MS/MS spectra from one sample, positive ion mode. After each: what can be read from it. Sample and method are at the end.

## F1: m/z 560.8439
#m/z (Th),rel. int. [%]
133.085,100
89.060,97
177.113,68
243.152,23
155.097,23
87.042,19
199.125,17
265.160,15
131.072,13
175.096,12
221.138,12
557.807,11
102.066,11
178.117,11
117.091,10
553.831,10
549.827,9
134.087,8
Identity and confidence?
Low-mass fragments fit 117.091 C6H13O2+, 89.060 C4H9O2+. RT 211 s.

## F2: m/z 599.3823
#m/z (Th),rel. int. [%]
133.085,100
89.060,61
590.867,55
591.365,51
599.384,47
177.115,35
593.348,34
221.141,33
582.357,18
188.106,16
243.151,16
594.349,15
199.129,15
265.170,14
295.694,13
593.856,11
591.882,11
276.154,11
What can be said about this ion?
Neutral losses: NH3 to 582.357. Low-mass fragments fit 89.060 C4H9O2+. RT 212 s.

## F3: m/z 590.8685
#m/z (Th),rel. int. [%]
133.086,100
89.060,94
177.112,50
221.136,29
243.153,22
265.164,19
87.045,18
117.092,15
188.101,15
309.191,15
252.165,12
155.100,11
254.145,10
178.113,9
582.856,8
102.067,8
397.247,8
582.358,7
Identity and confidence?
Low-mass fragments fit 89.060 C4H9O2+. RT 212 s.

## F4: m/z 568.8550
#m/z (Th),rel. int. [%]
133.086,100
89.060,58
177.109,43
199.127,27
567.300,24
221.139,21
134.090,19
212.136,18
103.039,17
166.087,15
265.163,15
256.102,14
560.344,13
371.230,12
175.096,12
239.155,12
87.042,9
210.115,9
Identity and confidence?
Low-mass fragments fit 166.087 C9H12NO2+, 103.039 C4H7O3+, 89.060 C4H9O2+. RT 212 s.

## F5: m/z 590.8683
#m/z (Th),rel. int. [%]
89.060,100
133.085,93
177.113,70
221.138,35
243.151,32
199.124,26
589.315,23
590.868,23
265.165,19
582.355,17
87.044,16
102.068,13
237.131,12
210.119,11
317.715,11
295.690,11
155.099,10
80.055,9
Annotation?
Low-mass fragments fit 89.060 C4H9O2+, 87.044 C4H7O2+. RT 213 s.

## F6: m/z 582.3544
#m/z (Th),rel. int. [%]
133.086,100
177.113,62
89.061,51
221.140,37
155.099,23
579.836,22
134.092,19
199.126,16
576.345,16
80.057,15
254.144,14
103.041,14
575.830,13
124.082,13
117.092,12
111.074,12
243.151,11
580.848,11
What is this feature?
Low-mass fragments fit 117.092 C6H13O2+, 89.061 C4H9O2+. RT 213 s.

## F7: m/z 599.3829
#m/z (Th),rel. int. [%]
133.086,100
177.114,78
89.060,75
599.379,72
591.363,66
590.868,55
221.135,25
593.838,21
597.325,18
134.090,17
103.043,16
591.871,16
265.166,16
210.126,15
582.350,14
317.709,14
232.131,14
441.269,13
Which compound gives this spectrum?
Low-mass fragments fit 89.060 C4H9O2+. RT 214 s.

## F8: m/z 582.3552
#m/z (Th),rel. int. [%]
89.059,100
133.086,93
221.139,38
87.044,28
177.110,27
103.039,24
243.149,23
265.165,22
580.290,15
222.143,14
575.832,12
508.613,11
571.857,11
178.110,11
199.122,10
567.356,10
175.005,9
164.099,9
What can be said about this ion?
Low-mass fragments fit 103.039 C4H7O3+, 89.059 C4H9O2+, 87.044 C4H7O2+. RT 214 s.

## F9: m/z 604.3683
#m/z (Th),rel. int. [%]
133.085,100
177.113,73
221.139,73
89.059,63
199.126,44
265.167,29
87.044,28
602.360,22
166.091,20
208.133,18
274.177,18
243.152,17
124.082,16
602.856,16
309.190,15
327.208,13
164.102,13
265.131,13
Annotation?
Best ion formula, uncertain: C30H54NO11+. This scan alone may not settle the call. RT 216 s.
Assigned peaks: m/z 87.044 C4H7O2+; m/z 89.059 C4H9O2+; m/z 208.133 C12H18NO2+; m/z 221.139 C10H21O5+; m/z 265.131 C14H19NO4+•; m/z 265.167 C15H23NO3+•; m/z 309.190 C14H29O7+

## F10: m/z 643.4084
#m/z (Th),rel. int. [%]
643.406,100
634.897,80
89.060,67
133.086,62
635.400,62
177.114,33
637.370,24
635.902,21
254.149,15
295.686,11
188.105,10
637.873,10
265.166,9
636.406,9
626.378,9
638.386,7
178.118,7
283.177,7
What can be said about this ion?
Best ion formula, uncertain: C34H59O11+. This scan alone may not settle the call. RT 216 s.

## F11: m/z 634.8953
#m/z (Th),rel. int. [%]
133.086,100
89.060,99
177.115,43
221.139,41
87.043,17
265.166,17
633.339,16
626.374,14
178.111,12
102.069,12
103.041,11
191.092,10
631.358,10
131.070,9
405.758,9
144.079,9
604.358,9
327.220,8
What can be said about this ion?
Low-mass fragments fit 89.060 C4H9O2+, 87.043 C4H7O2+. RT 217 s.

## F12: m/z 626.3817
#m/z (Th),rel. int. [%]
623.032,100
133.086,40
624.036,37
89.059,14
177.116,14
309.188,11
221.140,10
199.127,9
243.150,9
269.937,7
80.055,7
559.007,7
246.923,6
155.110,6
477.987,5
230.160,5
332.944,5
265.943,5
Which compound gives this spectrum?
Low-mass fragments fit 89.059 C4H9O2+. RT 217 s.

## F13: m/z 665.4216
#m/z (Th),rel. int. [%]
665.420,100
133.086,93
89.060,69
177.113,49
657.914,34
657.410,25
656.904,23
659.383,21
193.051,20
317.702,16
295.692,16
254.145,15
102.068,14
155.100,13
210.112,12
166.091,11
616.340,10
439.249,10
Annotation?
Best ion formula, uncertain: C32H66KO11+. This scan alone may not settle the call. RT 218 s.

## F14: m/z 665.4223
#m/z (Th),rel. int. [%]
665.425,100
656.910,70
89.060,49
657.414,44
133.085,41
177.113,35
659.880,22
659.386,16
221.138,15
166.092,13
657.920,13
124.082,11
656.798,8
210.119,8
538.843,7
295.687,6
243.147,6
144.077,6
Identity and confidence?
Best ion formula, uncertain: C32H66KO11+. This scan alone may not settle the call. RT 218 s.

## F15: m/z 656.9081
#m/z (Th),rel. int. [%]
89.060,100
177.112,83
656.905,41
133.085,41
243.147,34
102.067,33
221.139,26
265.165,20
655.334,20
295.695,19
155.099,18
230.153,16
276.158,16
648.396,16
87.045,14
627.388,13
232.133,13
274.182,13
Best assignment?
Low-mass fragments fit 89.060 C4H9O2+, 87.045 C4H7O2+. RT 218 s.

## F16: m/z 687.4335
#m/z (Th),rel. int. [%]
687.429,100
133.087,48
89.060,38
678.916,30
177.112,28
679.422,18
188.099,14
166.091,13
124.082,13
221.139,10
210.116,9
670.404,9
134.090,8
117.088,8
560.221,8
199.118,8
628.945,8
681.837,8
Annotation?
Neutral losses: NH3 to 670.404. Low-mass fragments fit 89.060 C4H9O2+. RT 219 s.

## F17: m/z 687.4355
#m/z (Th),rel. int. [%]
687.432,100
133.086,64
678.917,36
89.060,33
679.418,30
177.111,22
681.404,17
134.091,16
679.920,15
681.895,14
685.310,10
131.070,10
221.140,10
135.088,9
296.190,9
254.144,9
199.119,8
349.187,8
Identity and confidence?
Low-mass fragments fit 131.070 C6H11O3+, 89.060 C4H9O2+. RT 220 s.

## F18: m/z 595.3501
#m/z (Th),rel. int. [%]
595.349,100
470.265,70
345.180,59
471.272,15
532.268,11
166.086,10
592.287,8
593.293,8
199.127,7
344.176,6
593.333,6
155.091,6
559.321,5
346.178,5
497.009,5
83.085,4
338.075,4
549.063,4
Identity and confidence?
Best ion formula, uncertain: C33H47N4O6+. Likely class: Tetrapyrroles and derivatives. RT 221 s.
Assigned peaks: m/z 83.085 C6H11+; m/z 166.086 C9H12NO2+; m/z 338.075 C17H12N3O5+; m/z 344.176 C22H22N3O+; m/z 345.180 C19H25N2O4+; m/z 470.265 C26H36N3O5+; m/z 471.272 C28H39O6+; m/z 595.349 C33H47N4O6+ precursor

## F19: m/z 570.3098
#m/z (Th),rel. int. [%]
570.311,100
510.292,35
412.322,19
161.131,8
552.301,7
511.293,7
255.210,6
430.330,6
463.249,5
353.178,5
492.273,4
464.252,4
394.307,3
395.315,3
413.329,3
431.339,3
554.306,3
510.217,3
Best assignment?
The ion is C29H48NO8S+. This scan alone may not settle the call. RT 222 s.

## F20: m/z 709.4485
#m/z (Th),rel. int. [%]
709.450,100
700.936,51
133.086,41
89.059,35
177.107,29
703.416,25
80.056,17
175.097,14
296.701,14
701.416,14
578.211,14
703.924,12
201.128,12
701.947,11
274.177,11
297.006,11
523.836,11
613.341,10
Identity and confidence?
Best ion formula, uncertain: C34H65N2O13+. This ion alone may not settle the call. RT 222 s.

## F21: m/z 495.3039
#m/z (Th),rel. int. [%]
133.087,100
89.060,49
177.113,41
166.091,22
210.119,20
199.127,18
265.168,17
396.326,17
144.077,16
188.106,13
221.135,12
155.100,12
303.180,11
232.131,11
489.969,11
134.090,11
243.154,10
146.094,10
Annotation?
Low-mass fragments fit 89.060 C4H9O2+. RT 223 s.

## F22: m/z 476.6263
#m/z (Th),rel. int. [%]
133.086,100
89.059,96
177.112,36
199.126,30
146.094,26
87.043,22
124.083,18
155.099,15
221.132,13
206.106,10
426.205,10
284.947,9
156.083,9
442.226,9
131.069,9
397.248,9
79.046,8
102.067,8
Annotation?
Low-mass fragments fit 89.059 C4H9O2+, 87.043 C4H7O2+. RT 224 s.

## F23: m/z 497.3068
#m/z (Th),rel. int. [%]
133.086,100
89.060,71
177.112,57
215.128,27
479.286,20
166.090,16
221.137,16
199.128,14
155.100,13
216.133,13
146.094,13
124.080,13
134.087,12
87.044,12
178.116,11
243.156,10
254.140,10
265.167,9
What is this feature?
Low-mass fragments fit 89.060 C4H9O2+, 87.044 C4H7O2+. RT 224 s.

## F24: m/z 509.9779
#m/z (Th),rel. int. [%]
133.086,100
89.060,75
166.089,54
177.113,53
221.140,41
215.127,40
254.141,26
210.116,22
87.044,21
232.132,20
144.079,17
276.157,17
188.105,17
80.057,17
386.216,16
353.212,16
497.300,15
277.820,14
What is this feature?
Low-mass fragments fit 89.060 C4H9O2+, 87.044 C4H7O2+. RT 225 s.

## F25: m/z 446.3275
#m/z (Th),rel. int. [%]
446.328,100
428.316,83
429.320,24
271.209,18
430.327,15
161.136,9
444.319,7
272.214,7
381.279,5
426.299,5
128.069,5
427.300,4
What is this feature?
Best ion formula, uncertain: C27H44NO4+. This scan alone may not settle the call. RT 226 s.
Assigned peaks: m/z 381.279 C26H37O2+; m/z 428.316 C27H42NO3+; m/z 446.328 C27H44NO4+ precursor

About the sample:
Source: Homo sapiens
MS platform: maXis impact HD
Preparation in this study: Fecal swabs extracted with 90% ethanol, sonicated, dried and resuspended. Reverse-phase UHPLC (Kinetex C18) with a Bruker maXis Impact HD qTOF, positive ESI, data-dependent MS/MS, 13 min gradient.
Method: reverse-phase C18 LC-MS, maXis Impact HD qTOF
Material: stool (fecal swab)
Extract: 90% ethanol-water
Study: American Gut Phase 1 - Metabolomics
Accession: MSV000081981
